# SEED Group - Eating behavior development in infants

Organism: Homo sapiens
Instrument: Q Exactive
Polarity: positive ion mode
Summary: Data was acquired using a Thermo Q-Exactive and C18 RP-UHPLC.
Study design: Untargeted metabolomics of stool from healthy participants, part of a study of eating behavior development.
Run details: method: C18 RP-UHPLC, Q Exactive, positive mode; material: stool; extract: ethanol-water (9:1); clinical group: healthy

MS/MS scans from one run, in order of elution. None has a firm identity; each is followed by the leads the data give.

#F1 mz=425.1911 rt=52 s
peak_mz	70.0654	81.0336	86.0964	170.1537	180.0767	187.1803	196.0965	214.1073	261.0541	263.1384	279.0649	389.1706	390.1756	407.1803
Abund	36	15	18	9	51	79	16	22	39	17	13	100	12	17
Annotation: Ion C20H29N2O8+, likely [M+H]+ of C20H28N2O8; structure open. This scan alone may not settle the call.
Fragment ions: 407.1803 = C20H27N2O7+ (H2O lost); 389.1706 = C20H25N2O6+ (2 H2O lost); 279.0649 = C17H11O4+; 263.1384 = C14H19N2O3+; 214.1073 = C10H16NO4+; 196.0965 = C10H14NO3+; 187.1803 = C10H23N2O+; 170.1537 = C10H20NO+; 86.0964 = C5H12N+; 81.0336 = C5H5O+; 70.0654 = C4H8N+

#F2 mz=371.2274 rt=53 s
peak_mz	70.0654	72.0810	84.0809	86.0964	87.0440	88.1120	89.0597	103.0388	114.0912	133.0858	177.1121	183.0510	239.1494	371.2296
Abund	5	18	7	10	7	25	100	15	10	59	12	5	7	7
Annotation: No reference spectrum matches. Formula: undetermined. Fragments with one fitting formula: 114.0912 C6H12NO+, 103.0388 C4H7O3+, 89.0597 C4H9O2+, 88.1120 C5H14N+, 87.0440 C4H7O2+, 86.0964 C5H12N+, 84.0809 C5H10N+, 72.0810 C4H10N+, 70.0654 C4H8N+. Commonly read as 89.0597 (polyethylene glycol unit), though other structures fit.

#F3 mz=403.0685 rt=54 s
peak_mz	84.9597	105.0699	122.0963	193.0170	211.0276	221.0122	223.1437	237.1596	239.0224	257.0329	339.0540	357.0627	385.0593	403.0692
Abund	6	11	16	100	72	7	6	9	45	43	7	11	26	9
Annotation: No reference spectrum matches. Ranked ion formulas (unconfirmed): C19H16ClN2O6+ (score 0.47, explains 83%). Losses from the precursor: H2O to 385.0593, CH2O2 to 357.0627. Fragments with one fitting formula: 122.0963 C8H12N+, 105.0699 C8H9+.

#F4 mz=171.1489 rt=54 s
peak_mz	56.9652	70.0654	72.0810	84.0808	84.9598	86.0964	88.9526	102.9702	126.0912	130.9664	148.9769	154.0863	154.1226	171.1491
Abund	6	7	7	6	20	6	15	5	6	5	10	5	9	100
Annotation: Ion C9H19N2O+, likely [M+H]+ of C9H18N2O; structure open.

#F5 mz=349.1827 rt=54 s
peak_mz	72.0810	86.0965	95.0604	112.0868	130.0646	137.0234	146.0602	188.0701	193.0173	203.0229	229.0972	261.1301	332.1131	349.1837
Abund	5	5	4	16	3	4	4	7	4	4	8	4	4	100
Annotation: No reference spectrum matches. Formula: undetermined. Fragments with one fitting formula: 130.0646 C9H8N+, 112.0868 C5H10N3+, 95.0604 C5H7N2+, 86.0965 C5H12N+, 72.0810 C4H10N+. Commonly read as 130.0646 (indole methylene), 86.0965 (leucine or isoleucine immonium), though other structures fit.

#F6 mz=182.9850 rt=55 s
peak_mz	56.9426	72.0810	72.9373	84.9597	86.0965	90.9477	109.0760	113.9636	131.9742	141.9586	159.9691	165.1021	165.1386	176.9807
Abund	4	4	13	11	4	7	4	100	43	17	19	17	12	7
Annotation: Likely inorganic or metal-containing ion.

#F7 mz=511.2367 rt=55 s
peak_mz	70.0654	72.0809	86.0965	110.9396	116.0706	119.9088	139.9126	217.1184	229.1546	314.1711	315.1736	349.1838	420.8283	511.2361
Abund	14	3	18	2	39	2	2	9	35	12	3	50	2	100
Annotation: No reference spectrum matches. Ranked ion formulas (unconfirmed): C27H35N4O4S+ (score 0.15, explains 85%). Losses from the precursor: C6H10O5 to 349.1838. Fragments with one fitting formula: 116.0706 C5H10NO2+, 86.0965 C5H12N+, 72.0809 C4H10N+, 70.0654 C4H8N+. Commonly read as 86.0965 (leucine or isoleucine immonium), 70.0654 (proline immonium), though other structures fit.

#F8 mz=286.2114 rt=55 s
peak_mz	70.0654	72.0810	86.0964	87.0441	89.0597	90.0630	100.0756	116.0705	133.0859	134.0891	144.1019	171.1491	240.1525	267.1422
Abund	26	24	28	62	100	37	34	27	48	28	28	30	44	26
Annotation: Best ion formula, uncertain: C14H28N3O3+. This ion alone may not settle the call.
Fragment ions: 171.1491 = C9H19N2O+; 144.1019 = C7H14NO2+; 116.0705 = C5H10NO2+; 100.0756 = C5H10NO+; 87.0441 = C4H7O2+; 86.0964 = C5H12N+; 72.0810 = C4H10N+; 70.0654 = C4H8N+

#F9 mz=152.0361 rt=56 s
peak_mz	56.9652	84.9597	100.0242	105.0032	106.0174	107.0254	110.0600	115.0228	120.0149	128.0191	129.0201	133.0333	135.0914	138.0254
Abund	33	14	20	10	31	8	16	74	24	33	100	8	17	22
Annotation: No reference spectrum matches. Formula: undetermined.

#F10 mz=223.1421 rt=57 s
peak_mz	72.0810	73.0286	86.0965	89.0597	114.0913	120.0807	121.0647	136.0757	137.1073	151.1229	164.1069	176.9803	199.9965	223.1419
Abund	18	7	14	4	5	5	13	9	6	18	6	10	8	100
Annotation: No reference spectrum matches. Formula: undetermined. Fragments with one fitting formula: 164.1069 C10H14NO+, 151.1229 C9H15N2+, 137.1073 C8H13N2+, 136.0757 C8H10NO+, 121.0647 C8H9O+, 120.0807 C8H10N+, 114.0913 C6H12NO+, 89.0597 C4H9O2+, 86.0965 C5H12N+, 73.0286 C3H5O2+, 72.0810 C4H10N+. Commonly read as 136.0757 (tyrosine immonium), 120.0807 (phenylalanine immonium), 89.0597 (polyethylene glycol unit), though other structures fit.

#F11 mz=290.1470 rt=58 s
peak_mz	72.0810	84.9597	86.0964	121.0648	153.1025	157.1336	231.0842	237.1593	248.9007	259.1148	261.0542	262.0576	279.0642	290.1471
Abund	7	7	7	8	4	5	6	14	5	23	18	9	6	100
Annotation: Best ion formula, uncertain: C13H21N3NaO3+. This ion alone may not settle the call.

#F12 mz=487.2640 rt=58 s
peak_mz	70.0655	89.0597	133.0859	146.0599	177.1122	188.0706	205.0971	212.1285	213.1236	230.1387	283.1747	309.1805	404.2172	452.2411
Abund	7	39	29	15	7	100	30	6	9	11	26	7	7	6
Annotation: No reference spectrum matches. Ranked ion formulas (unconfirmed): C23H39N2O9+ (score 0.60, explains 86%). Assuming C23H39N2O9+: fragment formulas: 309.1805 C16H25N2O4+, 283.1747 C12H27O7+, 230.1387 C11H20NO4+, 213.1236 C10H17N2O3+, 212.1285 C11H18NO3+, 205.0971 C11H13N2O2+, 188.0706 C11H10NO2+, 177.1122 C8H17O4+, 146.0599 C9H8NO+, 89.0597 C4H9O2+, 70.0655 C4H8N+.

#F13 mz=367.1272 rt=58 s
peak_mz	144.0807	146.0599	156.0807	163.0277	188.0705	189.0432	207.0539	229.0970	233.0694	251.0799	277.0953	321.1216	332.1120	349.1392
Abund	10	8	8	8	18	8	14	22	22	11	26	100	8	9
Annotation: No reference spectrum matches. Ranked ion formulas (unconfirmed): C12H23N4O7S+ (score 0.17, explains 82%). Losses from the precursor: CH2O2 to 321.1216. Fragments with one fitting formula: 156.0807 C11H10N+, 144.0807 C10H10N+.

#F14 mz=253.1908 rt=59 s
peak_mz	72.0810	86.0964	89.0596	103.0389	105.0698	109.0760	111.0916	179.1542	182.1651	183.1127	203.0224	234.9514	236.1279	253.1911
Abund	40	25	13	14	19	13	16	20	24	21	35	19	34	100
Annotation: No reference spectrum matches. Formula: undetermined. Fragments with one fitting formula: 111.0916 C6H11N2+, 109.0760 C6H9N2+, 105.0698 C8H9+, 89.0596 C4H9O2+, 86.0964 C5H12N+, 72.0810 C4H10N+. Commonly read as 89.0596 (polyethylene glycol unit), 86.0964 (leucine or isoleucine immonium), though other structures fit.

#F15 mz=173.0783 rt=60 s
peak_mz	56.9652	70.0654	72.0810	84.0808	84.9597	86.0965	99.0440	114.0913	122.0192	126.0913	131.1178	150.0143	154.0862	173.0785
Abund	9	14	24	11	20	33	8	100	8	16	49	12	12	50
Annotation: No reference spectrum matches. Formula: undetermined. Fragments with one fitting formula: 99.0440 C5H7O2+, 70.0654 C4H8N+.

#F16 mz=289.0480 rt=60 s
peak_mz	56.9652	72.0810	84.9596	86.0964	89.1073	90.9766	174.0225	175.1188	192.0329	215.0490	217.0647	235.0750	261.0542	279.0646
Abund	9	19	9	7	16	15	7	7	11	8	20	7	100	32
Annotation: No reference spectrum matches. Formula: undetermined. Losses from the precursor: CO to 261.0542. Fragments with one fitting formula: 86.0964 C5H12N+, 72.0810 C4H10N+.

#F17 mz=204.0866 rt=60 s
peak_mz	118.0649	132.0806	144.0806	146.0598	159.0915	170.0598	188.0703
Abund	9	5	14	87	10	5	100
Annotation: Ion formula C8H14NO5+; adduct and structure open. This scan alone may not settle the call. Some main peaks are unassigned, so the spectrum may be mixed.

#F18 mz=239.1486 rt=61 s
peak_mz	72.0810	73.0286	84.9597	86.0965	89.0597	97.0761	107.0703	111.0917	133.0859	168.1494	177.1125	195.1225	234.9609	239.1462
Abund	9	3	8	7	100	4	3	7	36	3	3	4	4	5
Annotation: Likely pentaethylene glycol, OCCOCCOCCOCCOCCO (C10H22O6, [M+H]+). Class: Organooxygen compounds.
Fragment ions: 239.1462 = C10H23O6+ precursor; 195.1225 = C8H19O5+ (C2H4O lost); 89.0597 = C4H9O2+
Candidates for C10H22O6 [M+H]+, with the chance of each: 0.84 pentaethylene glycol, OCCOCCOCCOCCOCCO; 0.16 other

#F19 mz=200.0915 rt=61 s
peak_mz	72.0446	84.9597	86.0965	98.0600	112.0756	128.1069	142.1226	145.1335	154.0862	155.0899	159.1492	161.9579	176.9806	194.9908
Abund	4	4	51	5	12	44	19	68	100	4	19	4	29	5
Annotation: Best ion formula, uncertain: C9H14NO4+.
Fragment ions: 154.0862 = C8H12NO2+ (CH2O2 lost); 128.1069 = C7H14NO+ (C2O3 lost); 112.0756 = C6H10NO+ (C3H4O3 lost); 98.0600 = C5H8NO+; 86.0965 = C5H12N+

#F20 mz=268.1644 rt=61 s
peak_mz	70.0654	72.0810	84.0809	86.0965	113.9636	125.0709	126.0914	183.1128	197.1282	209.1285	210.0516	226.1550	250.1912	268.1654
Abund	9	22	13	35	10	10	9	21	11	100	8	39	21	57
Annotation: Best ion formula, uncertain: C13H22N3O3+. This scan alone may not settle the call.
Fragment ions: 268.1654 = C13H22N3O3+ precursor; 226.1550 = C11H20N3O2+ (C2H2O lost); 209.1285 = C11H17N2O2+ (C2H5NO lost); 197.1282 = C10H17N2O2+ (C3H5NO lost); 183.1128 = C9H15N2O2+ (C4H7NO lost); 126.0914 = C7H12NO+; 125.0709 = C6H9N2O+; 86.0965 = C5H12N+; 84.0809 = C5H10N+; 72.0810 = C4H10N+; 70.0654 = C4H8N+

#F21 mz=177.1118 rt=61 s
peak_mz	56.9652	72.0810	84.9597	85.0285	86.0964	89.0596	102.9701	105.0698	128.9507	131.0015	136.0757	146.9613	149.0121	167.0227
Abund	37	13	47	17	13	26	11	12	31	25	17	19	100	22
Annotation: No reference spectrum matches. Formula: undetermined. Fragments with one fitting formula: 89.0596 C4H9O2+, 86.0964 C5H12N+, 72.0810 C4H10N+. Commonly read as 89.0596 (polyethylene glycol unit), though other structures fit.

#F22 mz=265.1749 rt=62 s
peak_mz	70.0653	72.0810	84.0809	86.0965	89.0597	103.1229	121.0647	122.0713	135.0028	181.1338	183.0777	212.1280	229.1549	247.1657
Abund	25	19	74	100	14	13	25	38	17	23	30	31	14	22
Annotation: Ion C11H25N2O5+, likely [M+H]+ of C11H24N2O5; structure open. Class: Organooxygen compounds.
Fragment ions: 247.1657 = C11H23N2O4+ (H2O lost); 229.1549 = C11H21N2O3+ (2 H2O lost); 212.1280 = C11H18NO3+ (2 H2O + NH3 lost); 181.1338 = C10H17N2O+ (CH8O4 lost); 121.0647 = C8H9O+; 103.1229 = C5H15N2+; 89.0597 = C4H9O2+; 86.0965 = C5H12N+; 84.0809 = C5H10N+; 72.0810 = C4H10N+; 70.0653 = C4H8N+
Candidates for C11H24N2O5 [M+H]+, with the chance of each: 0.13 NCCCCCNCC(=O)C(O)C(O)C(O)CO (in silico); 0.03 NCCCCCNC(C=O)C(O)C(O)C(O)CO (in silico); 0.84 other

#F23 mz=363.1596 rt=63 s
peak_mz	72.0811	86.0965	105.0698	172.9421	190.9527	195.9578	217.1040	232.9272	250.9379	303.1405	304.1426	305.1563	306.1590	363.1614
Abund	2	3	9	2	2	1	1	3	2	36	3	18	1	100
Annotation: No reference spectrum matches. Formula: undetermined. Fragments with one fitting formula: 105.0698 C8H9+, 86.0965 C5H12N+, 72.0811 C4H10N+.

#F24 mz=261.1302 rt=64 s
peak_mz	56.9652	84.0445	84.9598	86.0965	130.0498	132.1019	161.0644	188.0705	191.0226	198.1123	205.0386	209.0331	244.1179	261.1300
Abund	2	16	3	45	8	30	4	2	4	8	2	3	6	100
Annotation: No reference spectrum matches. Formula: undetermined. Fragments with one fitting formula: 132.1019 C6H14NO2+, 86.0965 C5H12N+. Commonly read as 86.0965 (leucine or isoleucine immonium), though other structures fit.

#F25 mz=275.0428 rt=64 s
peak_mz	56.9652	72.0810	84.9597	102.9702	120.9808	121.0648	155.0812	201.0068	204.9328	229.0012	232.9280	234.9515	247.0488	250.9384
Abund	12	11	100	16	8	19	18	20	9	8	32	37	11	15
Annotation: Likely calcium adduct ion: CaC9H15O7+.

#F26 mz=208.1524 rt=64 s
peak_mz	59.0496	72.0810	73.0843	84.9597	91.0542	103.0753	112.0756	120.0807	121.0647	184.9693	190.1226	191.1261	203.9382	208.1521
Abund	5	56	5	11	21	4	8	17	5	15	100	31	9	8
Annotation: Ion C12H19N2O+, likely [M+H]+ of C12H18N2O; structure open. Class: Benzene and substituted derivatives. The selected precursor is its M+1 isotope peak.

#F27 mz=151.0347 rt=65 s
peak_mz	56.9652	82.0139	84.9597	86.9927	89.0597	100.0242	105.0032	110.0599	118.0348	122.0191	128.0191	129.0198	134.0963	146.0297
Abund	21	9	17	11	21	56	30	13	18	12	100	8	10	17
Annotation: Likely magnesium adduct ion: MgC5H7N2O2+. This scan alone may not settle the call.

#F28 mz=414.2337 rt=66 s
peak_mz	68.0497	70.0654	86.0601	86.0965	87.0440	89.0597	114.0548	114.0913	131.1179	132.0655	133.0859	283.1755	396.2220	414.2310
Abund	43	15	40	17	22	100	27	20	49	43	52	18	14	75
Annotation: Best ion formula, uncertain: C17H36NO10+.
Fragment ions: 414.2310 = C17H36NO10+ precursor; 396.2220 = C17H34NO9+ (H2O lost); 283.1755 = C12H27O7+; 132.0655 = C5H10NO3+; 114.0913 = C6H12NO+; 114.0548 = C5H8NO2+; 89.0597 = C4H9O2+; 87.0440 = C4H7O2+; 86.0965 = C5H12N+; 86.0601 = C4H8NO+; 70.0654 = C4H8N+; 68.0497 = C4H6N+

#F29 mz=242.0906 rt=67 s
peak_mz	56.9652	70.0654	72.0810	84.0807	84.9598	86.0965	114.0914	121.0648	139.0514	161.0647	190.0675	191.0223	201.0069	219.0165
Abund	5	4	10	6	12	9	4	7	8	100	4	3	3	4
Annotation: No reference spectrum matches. Formula: undetermined. Fragments with one fitting formula: 121.0648 C8H9O+, 86.0965 C5H12N+, 84.0807 C5H10N+, 72.0810 C4H10N+.
